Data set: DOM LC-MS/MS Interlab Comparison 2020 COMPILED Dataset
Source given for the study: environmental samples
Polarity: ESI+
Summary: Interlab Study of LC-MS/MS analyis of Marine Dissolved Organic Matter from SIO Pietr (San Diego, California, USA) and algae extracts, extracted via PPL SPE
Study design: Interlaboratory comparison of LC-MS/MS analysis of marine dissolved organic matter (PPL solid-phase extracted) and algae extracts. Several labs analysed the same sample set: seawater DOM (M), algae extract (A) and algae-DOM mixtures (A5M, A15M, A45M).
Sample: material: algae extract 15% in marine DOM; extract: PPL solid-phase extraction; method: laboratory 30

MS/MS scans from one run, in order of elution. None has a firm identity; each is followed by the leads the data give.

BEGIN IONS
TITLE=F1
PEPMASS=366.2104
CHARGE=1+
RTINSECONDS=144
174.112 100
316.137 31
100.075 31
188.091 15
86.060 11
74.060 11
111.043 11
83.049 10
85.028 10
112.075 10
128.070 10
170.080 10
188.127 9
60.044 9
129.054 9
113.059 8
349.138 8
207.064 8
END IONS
C16H32NO8+; most likely C16H31NO8 as [M+H]+. No structure assigned.

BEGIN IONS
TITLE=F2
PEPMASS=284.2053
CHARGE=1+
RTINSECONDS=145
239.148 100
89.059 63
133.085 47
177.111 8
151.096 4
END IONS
[M+NH4]+ of C12H26O6; best candidate, uncertain: 3,6,9,12,15-Pentaoxaheptadecan-1-ol, CCOCCOCCOCCOCCOCCO.
Chance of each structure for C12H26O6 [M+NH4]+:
3,6,9,12,15-Pentaoxaheptadecan-1-ol, CCOCCOCCOCCOCCOCCO 55%
not listed 45%

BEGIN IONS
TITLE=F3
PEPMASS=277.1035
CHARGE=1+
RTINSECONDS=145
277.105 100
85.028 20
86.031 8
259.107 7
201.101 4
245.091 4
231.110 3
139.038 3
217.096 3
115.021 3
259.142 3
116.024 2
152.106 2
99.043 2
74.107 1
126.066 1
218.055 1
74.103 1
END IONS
Ion formula probably C10H22KO6+. Another ion of the same compound would help confirm this.
